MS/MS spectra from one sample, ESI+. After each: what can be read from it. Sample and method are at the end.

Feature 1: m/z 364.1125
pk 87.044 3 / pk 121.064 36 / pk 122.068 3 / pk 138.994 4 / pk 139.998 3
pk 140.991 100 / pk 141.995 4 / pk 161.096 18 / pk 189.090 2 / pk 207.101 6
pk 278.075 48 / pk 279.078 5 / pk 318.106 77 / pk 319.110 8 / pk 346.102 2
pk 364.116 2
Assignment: Best ion formula, uncertain: C19H21ClNO4+. What was isolated is the M+2 isotope of that ion. Retention 7.6 min.

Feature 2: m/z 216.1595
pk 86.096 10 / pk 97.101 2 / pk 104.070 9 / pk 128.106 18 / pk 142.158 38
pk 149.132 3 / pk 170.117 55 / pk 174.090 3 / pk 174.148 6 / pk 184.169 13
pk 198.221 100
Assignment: Ion formula C11H22NO3+; adduct and structure open. Estimated probability 0.99. Retention 6.1 min.
Peak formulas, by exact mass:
  86.096: C5H12N+ (loss of C6H10O3)
  104.070: C4H10NO2+ (loss of C7H12O)
  128.106: C7H14NO+ (loss of C4H8O2)
  142.158: C9H20N+ (loss of C2H2O3)
  170.117: C9H16NO2+ (loss of C2H6O)
  174.148: C9H20NO2+ (loss of C2H2O)

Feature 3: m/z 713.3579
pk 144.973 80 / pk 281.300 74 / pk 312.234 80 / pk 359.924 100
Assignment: Best ion formula, uncertain: C30H58NaO17+. Another ion of the same compound would help confirm this. Retention 5.6 min.

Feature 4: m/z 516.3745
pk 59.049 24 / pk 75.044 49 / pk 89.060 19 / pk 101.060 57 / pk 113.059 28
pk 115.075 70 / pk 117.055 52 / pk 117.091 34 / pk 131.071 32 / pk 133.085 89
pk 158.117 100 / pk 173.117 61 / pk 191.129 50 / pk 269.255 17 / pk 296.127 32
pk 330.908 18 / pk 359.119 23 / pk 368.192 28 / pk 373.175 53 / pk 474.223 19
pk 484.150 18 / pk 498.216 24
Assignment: Best ion formula, uncertain: C24H54NO10+. This scan alone may not settle the call. Estimated probability 0.90. Retention 5.8 min.
Peak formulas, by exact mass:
  59.049: C3H7O+
  75.044: C3H7O2+
  89.060: C4H9O2+
  101.060: C5H9O2+
  113.059: C6H9O2+
  115.075: C6H11O2+
  117.055: C5H9O3+
  117.091: C6H13O2+
  131.071: C6H11O3+
  133.085: C6H13O3+
  158.117: C8H16NO2+
  173.117: C9H17O3+
  191.129: C12H17NO+•

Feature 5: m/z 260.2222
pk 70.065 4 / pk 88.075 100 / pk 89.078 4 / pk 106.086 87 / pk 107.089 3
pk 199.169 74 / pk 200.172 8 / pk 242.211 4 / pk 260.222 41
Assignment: [M+H]+ of C14H29NO3, probably N,N-bis(2-hydroxyethyl)decanamide, CCCCCCCCCC(=O)N(CCO)CCO. Estimated probability 0.77. Retention 7.3 min.
Peak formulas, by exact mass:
  70.065: C4H8N+ (loss of C10H22O3)
  88.075: C4H10NO+ (loss of C10H20O2)
  106.086: C4H12NO2+ from *N(CCO)CCO
  199.169: C12H23O2+ (loss of C2H7NO)
  260.222: C14H30NO3+ precursor
Structure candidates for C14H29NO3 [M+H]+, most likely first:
  N,N-bis(2-hydroxyethyl)decanamide, CCCCCCCCCC(=O)N(CCO)CCO, p=0.77
  not listed, p=0.23

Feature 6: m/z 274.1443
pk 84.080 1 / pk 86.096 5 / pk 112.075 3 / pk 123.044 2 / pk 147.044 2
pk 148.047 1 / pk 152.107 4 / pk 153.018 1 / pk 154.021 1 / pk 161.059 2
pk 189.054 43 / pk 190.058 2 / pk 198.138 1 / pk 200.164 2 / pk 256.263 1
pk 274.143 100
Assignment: Tentatively O=C(C=CC=Cc1ccc(O)c(O)c1)N1CCCCC1 (C16H19NO3, [M+H]+). Estimated probability 0.65. Retention 6.0 min.
Peak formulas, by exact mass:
  86.096: C5H12N+ (loss of C11H8O3)
  112.075: C6H10NO+ (loss of C10H10O2)
  123.044: C7H7O2+ (loss of C9H13NO)
  147.044: C9H7O2+ (loss of C7H13NO)
  152.107: C9H14NO+ (loss of C7H6O2)
  161.059: C10H9O2+ (loss of C6H11NO)
  189.054: C11H9O3+ (loss of C5H11N)
  274.143: C16H20NO3+ precursor
Structure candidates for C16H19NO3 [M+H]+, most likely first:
  O=C(C=CC=Cc1ccc(O)c(O)c1)N1CCCCC1, p=0.65
  not listed, p=0.35

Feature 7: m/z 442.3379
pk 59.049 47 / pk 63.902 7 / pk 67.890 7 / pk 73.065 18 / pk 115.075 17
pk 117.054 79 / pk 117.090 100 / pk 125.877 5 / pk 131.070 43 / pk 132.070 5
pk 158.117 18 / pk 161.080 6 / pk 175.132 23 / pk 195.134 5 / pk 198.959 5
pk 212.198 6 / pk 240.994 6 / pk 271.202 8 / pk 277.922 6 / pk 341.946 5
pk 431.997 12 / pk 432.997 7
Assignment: Tentatively PPG (7), CC(O)COC(C)COC(C)COC(C)COC(C)COC(C)COC(C)CO (C21H44O8, [M+NH4]+). Estimated probability 0.63. Retention 6.4 min.
Peak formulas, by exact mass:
  59.049: C3H7O+
  73.065: C4H9O+
  115.075: C6H11O2+
  117.054: C5H9O3+
  117.090: C6H13O2+
  131.070: C6H11O3+
  158.117: C8H16NO2+
  161.080: C7H13O4+
  175.132: C9H19O3+
Structure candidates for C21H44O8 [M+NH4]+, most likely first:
  PPG (7), CC(O)COC(C)COC(C)COC(C)COC(C)COC(C)COC(C)CO, p=0.63
  not listed, p=0.37

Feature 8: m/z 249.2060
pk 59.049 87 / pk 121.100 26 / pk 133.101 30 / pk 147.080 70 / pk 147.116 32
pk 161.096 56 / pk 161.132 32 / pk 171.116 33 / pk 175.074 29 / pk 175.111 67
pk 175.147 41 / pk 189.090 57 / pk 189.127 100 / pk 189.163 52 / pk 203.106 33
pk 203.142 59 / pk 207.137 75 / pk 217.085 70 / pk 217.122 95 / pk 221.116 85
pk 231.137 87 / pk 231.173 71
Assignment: Best ion formula, uncertain: C13H29O4+. The call may need more than this one scan. Retention 7.3 min.

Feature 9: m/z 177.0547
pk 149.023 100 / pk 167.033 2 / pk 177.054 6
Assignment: Tentatively Monoethyl phthalate, CCOC(=O)c1ccccc1C(=O)O (C10H10O4, [M+H-H2O]+). Estimated probability 0.63. Retention 7.7 min.
Peak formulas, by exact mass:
  149.023: C8H5O3+ (loss of C2H4)
  177.054: C10H9O3+ precursor
Structure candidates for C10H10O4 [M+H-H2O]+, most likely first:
  Monoethyl phthalate, CCOC(=O)c1ccccc1C(=O)O, p=0.63
  not listed, p=0.37

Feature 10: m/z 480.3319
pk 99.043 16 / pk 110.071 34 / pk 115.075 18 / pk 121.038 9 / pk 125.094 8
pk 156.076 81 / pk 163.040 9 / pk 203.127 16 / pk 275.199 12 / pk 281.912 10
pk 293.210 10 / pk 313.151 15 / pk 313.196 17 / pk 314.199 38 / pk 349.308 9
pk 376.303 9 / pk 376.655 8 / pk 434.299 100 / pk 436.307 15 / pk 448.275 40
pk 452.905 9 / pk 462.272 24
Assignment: Ion formula C27H46NO6+; adduct and structure open. This scan alone may not settle the call. Retention 7.4 min.

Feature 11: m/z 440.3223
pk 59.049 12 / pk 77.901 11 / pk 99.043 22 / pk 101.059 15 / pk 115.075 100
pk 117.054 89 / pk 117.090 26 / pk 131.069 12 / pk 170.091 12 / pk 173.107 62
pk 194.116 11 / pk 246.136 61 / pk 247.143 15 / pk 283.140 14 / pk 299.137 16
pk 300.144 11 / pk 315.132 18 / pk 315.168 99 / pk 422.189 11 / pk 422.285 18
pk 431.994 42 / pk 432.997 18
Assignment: Ion formula C21H46NO8+; adduct and structure open. This scan alone may not settle the call. Retention 6.7 min.

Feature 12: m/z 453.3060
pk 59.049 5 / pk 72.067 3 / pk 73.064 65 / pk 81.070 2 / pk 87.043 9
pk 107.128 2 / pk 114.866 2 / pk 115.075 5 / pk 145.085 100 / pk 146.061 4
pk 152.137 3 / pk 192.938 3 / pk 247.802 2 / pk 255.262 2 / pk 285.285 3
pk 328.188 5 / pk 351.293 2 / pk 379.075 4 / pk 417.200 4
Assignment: Formula candidates: C22H45O9+, score 0.59. Top candidate: [M+H]+ of C22H44O9. If C22H45O9+: assigned ions: 145.085 C7H13O3+, 115.075 C6H11O2+, 87.043 C4H7O2+, 73.064 C4H9O+, 59.049 C3H7O+. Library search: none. Retention 7.8 min.

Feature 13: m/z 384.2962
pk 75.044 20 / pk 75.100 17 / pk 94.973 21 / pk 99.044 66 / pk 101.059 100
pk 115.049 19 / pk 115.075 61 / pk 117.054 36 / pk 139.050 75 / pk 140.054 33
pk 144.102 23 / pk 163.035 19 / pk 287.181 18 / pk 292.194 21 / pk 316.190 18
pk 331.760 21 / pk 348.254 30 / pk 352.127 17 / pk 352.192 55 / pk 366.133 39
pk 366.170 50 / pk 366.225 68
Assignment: By mass alone: 144.102 C7H14NO2+, 139.050 C6H7N2O2+, 117.054 C5H9O3+, 115.075 C6H11O2+, 115.049 C4H7N2O2+, 101.059 C5H9O2+, 99.044 C5H7O2+, 75.044 C3H7O2+. No formula scored well. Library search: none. Retention 5.7 min.

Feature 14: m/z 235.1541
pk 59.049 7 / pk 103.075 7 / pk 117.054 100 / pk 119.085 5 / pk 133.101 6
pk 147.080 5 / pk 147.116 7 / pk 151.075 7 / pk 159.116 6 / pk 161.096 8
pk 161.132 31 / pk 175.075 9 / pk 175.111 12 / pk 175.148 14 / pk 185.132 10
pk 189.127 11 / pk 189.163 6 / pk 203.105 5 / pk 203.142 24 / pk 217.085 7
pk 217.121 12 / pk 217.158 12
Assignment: C11H23O5+; most likely C11H22O5 as [M+H]+. No structure assigned. Retention 6.3 min.

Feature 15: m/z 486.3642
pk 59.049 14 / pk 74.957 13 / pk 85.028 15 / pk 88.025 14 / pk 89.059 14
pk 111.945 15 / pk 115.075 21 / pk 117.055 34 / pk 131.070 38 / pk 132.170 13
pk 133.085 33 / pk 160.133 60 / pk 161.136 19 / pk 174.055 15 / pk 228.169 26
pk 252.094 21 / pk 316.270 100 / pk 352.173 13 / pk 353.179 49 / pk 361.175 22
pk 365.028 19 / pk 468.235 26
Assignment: Best ion formula, uncertain: C23H52NO9+. The call may need more than this one scan. Retention 5.3 min.

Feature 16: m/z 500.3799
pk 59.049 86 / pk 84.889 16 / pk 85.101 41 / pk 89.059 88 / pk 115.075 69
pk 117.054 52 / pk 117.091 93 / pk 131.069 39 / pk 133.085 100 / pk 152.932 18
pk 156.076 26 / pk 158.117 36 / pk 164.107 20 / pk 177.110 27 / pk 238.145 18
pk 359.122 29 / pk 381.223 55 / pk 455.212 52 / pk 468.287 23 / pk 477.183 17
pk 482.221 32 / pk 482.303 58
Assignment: Best ion formula, uncertain: C24H54NO9+. Estimated probability 0.61. Retention 7.3 min.
Peak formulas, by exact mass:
  59.049: C3H7O+
  85.101: C6H13+
  89.059: C4H9O2+
  115.075: C6H11O2+
  117.054: C5H9O3+
  117.091: C6H13O2+
  131.069: C6H11O3+
  133.085: C6H13O3+
  158.117: C8H16NO2+
  164.107: C10H14NO+
  177.110: C8H17O4+

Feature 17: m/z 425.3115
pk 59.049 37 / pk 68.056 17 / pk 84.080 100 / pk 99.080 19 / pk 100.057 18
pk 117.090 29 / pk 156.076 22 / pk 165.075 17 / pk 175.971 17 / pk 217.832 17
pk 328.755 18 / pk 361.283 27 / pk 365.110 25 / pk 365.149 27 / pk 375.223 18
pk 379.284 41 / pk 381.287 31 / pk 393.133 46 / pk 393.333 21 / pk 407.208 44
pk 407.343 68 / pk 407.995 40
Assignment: By mass alone: 156.076 C6H10N3O2+, 99.080 C6H11O+, 84.080 C5H10N+, 59.049 C3H7O+. Possible markers: 84.080 (lysine or pipecolate immonium). No formula scored well. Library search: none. Retention 6.7 min.

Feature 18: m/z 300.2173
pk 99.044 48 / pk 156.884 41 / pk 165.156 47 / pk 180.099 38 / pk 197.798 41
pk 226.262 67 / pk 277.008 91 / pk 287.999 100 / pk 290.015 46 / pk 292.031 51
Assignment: Ion formula C16H30NO4+; adduct and structure open. This scan alone may not settle the call. Retention 6.6 min.

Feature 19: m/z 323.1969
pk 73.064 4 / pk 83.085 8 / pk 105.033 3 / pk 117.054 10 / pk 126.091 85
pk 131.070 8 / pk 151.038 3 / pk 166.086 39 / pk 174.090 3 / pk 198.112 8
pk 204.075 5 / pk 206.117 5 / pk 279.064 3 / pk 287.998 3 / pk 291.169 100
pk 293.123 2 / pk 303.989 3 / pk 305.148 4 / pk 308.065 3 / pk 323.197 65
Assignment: C17H27N2O4+; most likely C17H26N2O4 as [M+H]+. No structure assigned. Estimated probability 0.72. Retention 5.5 min.
Peak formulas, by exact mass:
  73.064: C4H9O+
  83.085: C6H11+
  117.054: C5H9O3+
  126.091: C7H12NO+ (loss of C10H15NO3)
  131.070: C6H11O3+ (loss of C11H16N2O)
  166.086: C9H12NO2+ (loss of C8H15NO2)
  198.112: C10H16NO3+ (loss of C7H11NO)
  206.117: C12H16NO2+ (loss of C5H11NO2)
  291.169: C16H23N2O3+ (loss of CH4O)
  323.197: C17H27N2O4+ precursor

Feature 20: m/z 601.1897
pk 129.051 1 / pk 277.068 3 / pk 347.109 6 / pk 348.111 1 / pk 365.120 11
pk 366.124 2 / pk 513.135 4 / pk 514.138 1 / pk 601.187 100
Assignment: [M+Na]+ of C28H34O13, probably O=C(OCCOCCO)c1ccccc1C(=O)OCCOCCOC(=O)c1ccccc1C(=O)OCCOCCO. Likely class: Carboxylic acids and derivatives. Estimated probability 0.72. Retention 6.3 min.
Peak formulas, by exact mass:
  129.051: C4H10NaO3+
  277.068: C12H14NaO6+
  347.109: C16H20NaO7+
  365.120: C16H22NaO8+
  601.187: C28H34NaO13+ precursor
Structure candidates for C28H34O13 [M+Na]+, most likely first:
  O=C(OCCOCCO)c1ccccc1C(=O)OCCOCCOC(=O)c1ccccc1C(=O)OCCOCCO, p=0.72
  not listed, p=0.28

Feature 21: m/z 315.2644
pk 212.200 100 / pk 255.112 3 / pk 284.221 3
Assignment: [M+H]+ of C17H34N2O3, probably 2-[3-(decanoylamino)propyl-dimethylazaniumyl]acetate, CCCCCCCCCC(=O)NCCC[N+](C)(C)CC(=O)[O-]. Estimated probability 0.71. Retention 6.4 min.
Peak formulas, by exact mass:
  212.200: C13H26NO+ from *CCCNC(=O)CCCCCCCCC
Structure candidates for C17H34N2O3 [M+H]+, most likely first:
  2-[3-(decanoylamino)propyl-dimethylazaniumyl]acetate, CCCCCCCCCC(=O)NCCC[N+](C)(C)CC(=O)[O-], p=0.71
  not listed, p=0.29

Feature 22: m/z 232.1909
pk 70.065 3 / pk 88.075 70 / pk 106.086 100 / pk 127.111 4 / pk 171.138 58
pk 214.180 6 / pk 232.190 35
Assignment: [M+H]+ of C12H25NO3, probably N,N-bis(2-hydroxyethyl)octanamide, CCCCCCCC(=O)N(CCO)CCO. Likely class: Fatty Acyls. Estimated probability 0.78. Retention 5.7 min.
Peak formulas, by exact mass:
  88.075: C4H10NO+ (loss of C8H16O2)
  106.086: C4H12NO2+ from *N(CCO)CCO
  171.138: C10H19O2+ (loss of C2H7NO)
  214.180: C12H24NO2+ (loss of H2O)
  232.190: C12H26NO3+ precursor
Structure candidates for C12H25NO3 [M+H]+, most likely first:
  N,N-bis(2-hydroxyethyl)octanamide, CCCCCCCC(=O)N(CCO)CCO, p=0.78
  not listed, p=0.22

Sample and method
Source given for the study: environmental samples
MS platform: LTQ Orbitrap Elite
This injection: material: seawater or river water; setting: river water (Tijuana River); site: Tijuana River; extract: PPL solid-phase extraction; latitude and longitude as deposited: 32.55 N, 117.08 W; method: LC-MS/MS positive mode, LTQ Orbitrap Elite
Title: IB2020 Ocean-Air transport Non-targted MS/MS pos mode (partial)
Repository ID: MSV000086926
